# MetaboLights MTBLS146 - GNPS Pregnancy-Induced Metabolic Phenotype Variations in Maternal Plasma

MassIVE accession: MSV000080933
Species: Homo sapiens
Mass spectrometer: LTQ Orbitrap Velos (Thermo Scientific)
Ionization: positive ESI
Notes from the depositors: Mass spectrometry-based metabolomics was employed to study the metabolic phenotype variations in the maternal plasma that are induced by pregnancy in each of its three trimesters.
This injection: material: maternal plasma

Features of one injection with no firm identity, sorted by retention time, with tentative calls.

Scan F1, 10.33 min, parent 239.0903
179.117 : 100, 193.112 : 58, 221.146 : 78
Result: The ion is C12H15O5+. This scan alone may not settle the call. Much of the strong signal is not assigned to this ion.

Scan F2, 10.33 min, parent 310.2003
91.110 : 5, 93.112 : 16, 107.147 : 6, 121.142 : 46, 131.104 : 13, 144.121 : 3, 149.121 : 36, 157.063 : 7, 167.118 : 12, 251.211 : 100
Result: The ion is C15H29NNaO4+. Another ion of the same compound would help confirm this.

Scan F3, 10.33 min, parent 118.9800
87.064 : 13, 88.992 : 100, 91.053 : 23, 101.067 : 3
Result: Reads as inorganic or metal-containing ion. This scan alone may not settle the call.

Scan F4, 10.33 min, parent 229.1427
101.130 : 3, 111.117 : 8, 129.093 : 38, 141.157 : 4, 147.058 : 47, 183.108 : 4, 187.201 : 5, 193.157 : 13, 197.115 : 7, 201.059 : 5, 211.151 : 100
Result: The ion is C12H21O4+. This scan alone may not settle the call. Much of the strong signal is not assigned to this ion.

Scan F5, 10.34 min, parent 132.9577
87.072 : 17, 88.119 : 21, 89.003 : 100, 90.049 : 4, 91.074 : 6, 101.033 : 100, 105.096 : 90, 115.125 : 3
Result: Reads as inorganic or metal-containing ion. This scan alone may not settle the call.

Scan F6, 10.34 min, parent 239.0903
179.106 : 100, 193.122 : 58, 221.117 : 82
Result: The ion is C12H15O5+. This scan alone may not settle the call. Much of the strong signal is not assigned to this ion.

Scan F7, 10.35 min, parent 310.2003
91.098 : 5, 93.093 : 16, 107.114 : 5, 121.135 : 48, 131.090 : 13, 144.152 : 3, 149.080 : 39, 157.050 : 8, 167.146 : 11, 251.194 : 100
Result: Tentative composition C15H29NNaO4+. Another ion of the same compound would help confirm this. Much of the strong signal is not assigned to this ion.

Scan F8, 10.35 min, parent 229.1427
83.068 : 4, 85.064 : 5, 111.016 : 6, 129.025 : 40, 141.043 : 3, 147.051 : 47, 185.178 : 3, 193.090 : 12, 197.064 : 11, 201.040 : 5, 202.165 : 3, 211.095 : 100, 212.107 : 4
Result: Tentative composition C12H21O4+. This scan alone may not settle the call. Much of the strong signal is not assigned to this ion.

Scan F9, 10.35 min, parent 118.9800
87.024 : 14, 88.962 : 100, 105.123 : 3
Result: Reads as inorganic or metal-containing ion. This scan alone may not settle the call.

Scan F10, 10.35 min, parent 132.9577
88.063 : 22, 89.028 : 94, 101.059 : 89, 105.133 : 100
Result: Reads as inorganic or metal-containing ion. This scan alone may not settle the call.

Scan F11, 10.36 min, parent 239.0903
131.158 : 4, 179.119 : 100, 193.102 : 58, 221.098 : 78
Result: Tentative composition C12H15O5+. This scan alone may not settle the call. Much of the strong signal is not assigned to this ion.

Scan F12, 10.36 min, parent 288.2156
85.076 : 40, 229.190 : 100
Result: Tentative composition C15H30NO4+. This scan alone may not settle the call. Much of the strong signal is not assigned to this ion.

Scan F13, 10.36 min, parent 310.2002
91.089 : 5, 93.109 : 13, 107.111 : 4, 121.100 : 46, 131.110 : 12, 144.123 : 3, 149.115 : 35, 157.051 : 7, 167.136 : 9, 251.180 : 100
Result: Tentative composition C15H29NNaO4+. Another ion of the same compound would help confirm this. Much of the strong signal is not assigned to this ion.

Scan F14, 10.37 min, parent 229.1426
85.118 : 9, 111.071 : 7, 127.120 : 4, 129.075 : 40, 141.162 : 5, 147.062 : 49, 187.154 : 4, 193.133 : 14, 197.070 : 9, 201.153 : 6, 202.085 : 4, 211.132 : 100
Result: Tentative composition C12H21O4+. This scan alone may not settle the call. Much of the strong signal is not assigned to this ion.

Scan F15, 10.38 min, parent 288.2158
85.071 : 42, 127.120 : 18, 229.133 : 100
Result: Tentative composition C15H30NO4+. Much of the strong signal is not assigned to this ion.

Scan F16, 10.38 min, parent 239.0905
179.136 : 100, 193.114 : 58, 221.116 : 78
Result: Tentative composition C12H15O5+. This scan alone may not settle the call. Much of the strong signal is not assigned to this ion.

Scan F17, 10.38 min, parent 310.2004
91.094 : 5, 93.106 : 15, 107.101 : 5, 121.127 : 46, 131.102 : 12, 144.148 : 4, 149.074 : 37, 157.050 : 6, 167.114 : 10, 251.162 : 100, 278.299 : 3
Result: Tentative composition C15H29NNaO4+. Another ion of the same compound would help confirm this. Much of the strong signal is not assigned to this ion.

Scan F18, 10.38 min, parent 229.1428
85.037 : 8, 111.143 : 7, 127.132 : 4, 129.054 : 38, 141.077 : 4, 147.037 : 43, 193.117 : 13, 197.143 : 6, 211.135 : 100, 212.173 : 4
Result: Likely formula C12H20O4 ([M+H]+, ion C12H21O4+). This scan alone may not settle the call.
Peaks: m/z 129.054 C6H9O3+; m/z 211.135 C12H19O3+ (H2O lost)

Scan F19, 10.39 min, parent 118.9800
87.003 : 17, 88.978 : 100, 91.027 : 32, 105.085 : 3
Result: Reads as inorganic or metal-containing ion. This scan alone may not settle the call.

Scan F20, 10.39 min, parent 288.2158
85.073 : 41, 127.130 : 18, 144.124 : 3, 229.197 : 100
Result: The ion is C15H30NO4+. This scan alone may not settle the call. Much of the strong signal is not assigned to this ion.

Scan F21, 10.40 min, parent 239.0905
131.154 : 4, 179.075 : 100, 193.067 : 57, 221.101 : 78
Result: Tentative composition C12H15O5+. This scan alone may not settle the call. Much of the strong signal is not assigned to this ion.

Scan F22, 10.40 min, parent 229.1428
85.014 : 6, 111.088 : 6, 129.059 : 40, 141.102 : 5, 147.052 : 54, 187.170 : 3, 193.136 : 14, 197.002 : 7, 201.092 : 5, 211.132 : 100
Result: Tentative composition C12H21O4+. This scan alone may not settle the call. Much of the strong signal is not assigned to this ion.

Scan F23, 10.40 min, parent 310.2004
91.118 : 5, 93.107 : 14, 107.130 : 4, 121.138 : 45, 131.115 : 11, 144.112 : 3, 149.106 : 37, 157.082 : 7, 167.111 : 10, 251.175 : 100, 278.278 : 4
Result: Tentative composition C15H29NNaO4+. Another ion of the same compound would help confirm this. Much of the strong signal is not assigned to this ion.

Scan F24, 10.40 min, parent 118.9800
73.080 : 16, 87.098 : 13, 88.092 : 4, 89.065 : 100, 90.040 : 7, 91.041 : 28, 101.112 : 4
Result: Reads as inorganic or metal-containing ion. This scan alone may not settle the call.

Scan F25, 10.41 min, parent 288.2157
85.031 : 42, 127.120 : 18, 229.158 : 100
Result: Tentative composition C15H30NO4+. Much of the strong signal is not assigned to this ion.

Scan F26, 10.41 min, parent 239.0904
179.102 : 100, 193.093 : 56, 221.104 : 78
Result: Tentative composition C12H15O5+. This scan alone may not settle the call. Much of the strong signal is not assigned to this ion.

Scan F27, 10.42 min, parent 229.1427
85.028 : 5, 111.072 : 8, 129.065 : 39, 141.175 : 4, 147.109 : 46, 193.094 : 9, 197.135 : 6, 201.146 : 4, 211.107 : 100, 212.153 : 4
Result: Tentative composition C12H21O4+. This scan alone may not settle the call. Much of the strong signal is not assigned to this ion.

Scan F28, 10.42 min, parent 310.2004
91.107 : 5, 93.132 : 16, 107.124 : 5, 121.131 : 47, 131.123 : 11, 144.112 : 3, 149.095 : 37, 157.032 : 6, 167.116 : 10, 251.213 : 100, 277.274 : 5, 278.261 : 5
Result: Tentative composition C15H29NNaO4+. Another ion of the same compound would help confirm this. Much of the strong signal is not assigned to this ion.

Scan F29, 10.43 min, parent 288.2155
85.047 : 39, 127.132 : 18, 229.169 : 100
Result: Tentative composition C15H30NO4+. This scan alone may not settle the call.
